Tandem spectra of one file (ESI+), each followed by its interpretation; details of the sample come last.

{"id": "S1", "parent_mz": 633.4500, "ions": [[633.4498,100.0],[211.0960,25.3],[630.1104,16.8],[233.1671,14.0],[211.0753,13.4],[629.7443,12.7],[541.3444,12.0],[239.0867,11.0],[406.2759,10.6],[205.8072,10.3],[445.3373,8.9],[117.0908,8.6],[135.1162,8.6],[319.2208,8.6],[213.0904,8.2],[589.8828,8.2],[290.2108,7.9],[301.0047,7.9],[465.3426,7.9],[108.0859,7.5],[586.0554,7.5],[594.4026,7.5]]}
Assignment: Ion formula probably C39H62NaO5+. This ion alone may not settle the call. Eluted at 8.5 min.

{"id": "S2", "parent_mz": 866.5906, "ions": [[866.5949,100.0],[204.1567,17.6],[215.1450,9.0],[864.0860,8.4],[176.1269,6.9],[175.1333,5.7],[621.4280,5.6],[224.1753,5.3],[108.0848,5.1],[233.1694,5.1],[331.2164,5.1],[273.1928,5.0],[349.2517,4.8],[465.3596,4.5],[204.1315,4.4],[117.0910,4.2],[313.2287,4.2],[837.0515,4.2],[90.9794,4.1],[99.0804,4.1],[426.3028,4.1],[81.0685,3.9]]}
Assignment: Small ions: 117.0910 C6H13O2+, 99.0804 C6H11O+. Eluted at 8.5 min.

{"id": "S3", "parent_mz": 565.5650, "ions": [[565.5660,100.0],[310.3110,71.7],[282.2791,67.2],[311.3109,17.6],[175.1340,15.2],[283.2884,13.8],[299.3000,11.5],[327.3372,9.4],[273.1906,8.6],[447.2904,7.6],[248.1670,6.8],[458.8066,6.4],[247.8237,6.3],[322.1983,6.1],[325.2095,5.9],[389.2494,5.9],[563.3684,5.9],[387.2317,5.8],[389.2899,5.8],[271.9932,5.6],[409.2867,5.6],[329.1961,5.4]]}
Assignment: [M+H]+ of C36H72N2O2; a weak lead is N-[2-(hexadecanoylamino)ethyl]octadecanamide, CCCCCCCCCCCCCCCCCC(=O)NCCNC(=O)CCCCCCCCCCCCCCC or something close to it. This scan alone may not settle the call. Eluted at 8.7 min.
Chance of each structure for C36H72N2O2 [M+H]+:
  N-[2-(hexadecanoylamino)ethyl]octadecanamide, CCCCCCCCCCCCCCCCCC(=O)NCCNC(=O)CCCCCCCCCCCCCCC 0.68
  other 0.32
Peak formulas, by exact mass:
  282.2791 C18H36NO+
  310.3110 C20H40NO+
  327.3372 C20H43N2O+
  565.5660 C36H73N2O2+ precursor

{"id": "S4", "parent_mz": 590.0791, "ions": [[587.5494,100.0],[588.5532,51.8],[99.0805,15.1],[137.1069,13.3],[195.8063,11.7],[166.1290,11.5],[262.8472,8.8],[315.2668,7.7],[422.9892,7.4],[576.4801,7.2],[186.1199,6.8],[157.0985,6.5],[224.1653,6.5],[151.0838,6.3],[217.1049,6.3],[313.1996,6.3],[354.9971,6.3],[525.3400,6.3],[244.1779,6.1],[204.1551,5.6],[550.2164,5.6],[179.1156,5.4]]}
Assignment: Ion formula probably C21H26BrN7NaO5S+. Much of the strong signal is not assigned to this ion. Eluted at 8.8 min.

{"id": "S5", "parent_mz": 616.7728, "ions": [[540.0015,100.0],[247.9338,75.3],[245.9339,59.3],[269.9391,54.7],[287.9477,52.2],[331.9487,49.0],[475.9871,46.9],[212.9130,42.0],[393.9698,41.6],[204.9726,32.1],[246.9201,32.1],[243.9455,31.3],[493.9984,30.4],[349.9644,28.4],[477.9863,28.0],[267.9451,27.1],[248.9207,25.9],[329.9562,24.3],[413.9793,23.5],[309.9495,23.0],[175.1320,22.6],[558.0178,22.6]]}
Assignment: Reads as inorganic or metal-containing ion. Eluted at 8.9 min.

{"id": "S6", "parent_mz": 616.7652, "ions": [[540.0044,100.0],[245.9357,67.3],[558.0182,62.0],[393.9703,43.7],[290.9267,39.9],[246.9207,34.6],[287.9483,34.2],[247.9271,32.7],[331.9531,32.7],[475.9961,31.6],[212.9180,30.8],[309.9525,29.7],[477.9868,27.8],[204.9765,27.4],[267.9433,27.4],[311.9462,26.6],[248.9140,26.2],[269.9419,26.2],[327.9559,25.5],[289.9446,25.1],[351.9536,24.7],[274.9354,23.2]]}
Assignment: Reads as inorganic or metal-containing ion. Eluted at 8.9 min.

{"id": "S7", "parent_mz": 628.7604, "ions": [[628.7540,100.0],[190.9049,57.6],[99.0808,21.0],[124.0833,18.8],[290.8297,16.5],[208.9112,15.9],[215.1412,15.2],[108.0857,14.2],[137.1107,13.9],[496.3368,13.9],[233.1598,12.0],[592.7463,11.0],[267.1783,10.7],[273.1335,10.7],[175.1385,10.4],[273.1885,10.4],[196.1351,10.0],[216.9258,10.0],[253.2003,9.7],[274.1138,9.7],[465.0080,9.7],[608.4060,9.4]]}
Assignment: Small ions: 99.0808 C6H11O+. Eluted at 9.1 min.

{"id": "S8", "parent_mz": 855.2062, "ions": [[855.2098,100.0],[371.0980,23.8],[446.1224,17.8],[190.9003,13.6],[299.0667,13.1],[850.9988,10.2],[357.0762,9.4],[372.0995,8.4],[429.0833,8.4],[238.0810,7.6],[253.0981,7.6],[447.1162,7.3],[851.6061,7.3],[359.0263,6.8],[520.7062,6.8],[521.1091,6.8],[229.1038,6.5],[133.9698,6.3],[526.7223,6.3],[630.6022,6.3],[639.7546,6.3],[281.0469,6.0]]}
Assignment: Ion formula probably C42H40NaO18+. This scan alone may not settle the call. Eluted at 9.2 min.

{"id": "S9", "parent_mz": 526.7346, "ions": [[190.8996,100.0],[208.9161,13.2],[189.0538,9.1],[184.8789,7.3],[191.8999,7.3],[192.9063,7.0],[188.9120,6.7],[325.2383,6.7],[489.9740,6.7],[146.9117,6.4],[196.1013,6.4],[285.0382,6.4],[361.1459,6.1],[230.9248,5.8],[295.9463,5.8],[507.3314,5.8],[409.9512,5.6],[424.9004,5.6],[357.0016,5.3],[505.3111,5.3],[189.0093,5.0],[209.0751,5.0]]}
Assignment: Reads as inorganic or metal-containing ion. Eluted at 9.4 min.

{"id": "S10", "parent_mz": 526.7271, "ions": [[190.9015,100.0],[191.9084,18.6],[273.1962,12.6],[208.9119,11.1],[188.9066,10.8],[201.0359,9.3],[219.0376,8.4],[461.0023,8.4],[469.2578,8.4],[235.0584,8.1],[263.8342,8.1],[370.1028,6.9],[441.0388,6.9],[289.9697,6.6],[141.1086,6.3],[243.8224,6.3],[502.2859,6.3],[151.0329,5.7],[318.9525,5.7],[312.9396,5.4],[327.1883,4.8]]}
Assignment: Reads as inorganic or metal-containing ion. This scan alone may not settle the call. Eluted at 9.4 min.

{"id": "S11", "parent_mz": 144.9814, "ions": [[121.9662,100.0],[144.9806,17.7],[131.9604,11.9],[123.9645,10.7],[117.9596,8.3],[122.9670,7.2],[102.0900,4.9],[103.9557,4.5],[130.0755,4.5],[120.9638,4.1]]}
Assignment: Reads as inorganic or metal-containing ion. Eluted at 9.5 min.

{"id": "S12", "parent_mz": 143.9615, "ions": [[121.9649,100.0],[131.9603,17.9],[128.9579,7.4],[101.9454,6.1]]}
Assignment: Reads as inorganic or metal-containing ion. Eluted at 9.5 min.

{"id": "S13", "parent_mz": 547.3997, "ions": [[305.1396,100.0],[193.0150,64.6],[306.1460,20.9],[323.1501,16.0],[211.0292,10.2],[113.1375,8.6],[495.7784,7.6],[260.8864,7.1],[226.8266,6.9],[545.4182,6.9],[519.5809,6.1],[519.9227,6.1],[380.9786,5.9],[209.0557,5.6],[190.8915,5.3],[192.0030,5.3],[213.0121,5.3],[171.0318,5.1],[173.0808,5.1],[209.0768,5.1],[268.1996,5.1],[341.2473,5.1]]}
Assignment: Composition C33H55O6+; not identified further. Eluted at 9.6 min.

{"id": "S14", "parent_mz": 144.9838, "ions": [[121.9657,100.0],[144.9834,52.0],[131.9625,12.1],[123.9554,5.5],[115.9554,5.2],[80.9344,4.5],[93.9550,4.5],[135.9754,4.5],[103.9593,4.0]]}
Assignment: Reads as inorganic or metal-containing ion. Eluted at 9.9 min.

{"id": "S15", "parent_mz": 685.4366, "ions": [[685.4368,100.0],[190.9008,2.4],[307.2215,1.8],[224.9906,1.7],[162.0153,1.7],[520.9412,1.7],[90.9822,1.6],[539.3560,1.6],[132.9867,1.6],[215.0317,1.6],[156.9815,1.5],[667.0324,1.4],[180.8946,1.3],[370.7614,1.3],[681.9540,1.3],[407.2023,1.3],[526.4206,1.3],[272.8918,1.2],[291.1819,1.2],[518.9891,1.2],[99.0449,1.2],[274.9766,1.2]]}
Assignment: Composition C42H63NaO4P+; not identified further. This ion alone may not settle the call. Eluted at 10.0 min.

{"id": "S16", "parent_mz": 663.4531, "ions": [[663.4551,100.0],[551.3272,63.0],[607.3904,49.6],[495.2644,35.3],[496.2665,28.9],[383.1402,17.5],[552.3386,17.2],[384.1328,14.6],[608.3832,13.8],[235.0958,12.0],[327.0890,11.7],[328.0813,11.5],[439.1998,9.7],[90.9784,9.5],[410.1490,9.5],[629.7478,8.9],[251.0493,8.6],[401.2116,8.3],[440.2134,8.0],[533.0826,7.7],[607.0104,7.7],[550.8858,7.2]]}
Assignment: [M+H]+ of C42H63O4P; a weak lead is Tris(2,4-di-tert-butylphenyl)phosphate, CC(C)(C)c1ccc(OP(=O)(Oc2ccc(C(C)(C)C)cc2C(C)(C)C)Oc2ccc(C(C)(C)C)cc2C(C)(C)C)c(C(C)(C)C)c1 or something close to it. Eluted at 10.0 min.

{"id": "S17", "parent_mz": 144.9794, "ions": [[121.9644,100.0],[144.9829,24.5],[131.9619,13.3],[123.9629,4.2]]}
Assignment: Reads as inorganic or metal-containing ion. Eluted at 10.1 min.

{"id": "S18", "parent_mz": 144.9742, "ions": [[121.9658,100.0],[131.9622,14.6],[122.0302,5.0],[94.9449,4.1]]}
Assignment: Reads as inorganic or metal-containing ion. Eluted at 10.2 min.

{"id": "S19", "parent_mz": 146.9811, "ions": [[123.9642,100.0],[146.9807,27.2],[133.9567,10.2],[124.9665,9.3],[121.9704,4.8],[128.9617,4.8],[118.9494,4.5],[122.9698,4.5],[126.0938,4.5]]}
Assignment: Reads as inorganic or metal-containing ion. Eluted at 10.2 min.

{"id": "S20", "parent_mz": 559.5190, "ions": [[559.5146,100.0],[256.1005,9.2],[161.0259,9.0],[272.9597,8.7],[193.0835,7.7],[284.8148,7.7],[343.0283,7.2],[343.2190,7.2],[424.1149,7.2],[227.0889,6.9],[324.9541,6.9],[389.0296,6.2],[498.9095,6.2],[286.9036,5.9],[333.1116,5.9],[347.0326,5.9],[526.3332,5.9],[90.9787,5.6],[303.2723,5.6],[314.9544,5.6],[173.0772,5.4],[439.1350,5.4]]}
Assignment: Ion formula probably C34H68N2NaO2+. This ion alone may not settle the call. Eluted at 10.3 min.

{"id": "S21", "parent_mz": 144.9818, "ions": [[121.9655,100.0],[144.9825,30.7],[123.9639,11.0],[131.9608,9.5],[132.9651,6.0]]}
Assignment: Reads as inorganic or metal-containing ion. Eluted at 10.3 min.

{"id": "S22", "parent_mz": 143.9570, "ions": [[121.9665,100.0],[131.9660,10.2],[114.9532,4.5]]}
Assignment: Reads as inorganic or metal-containing ion. This scan alone may not settle the call. Eluted at 10.3 min.
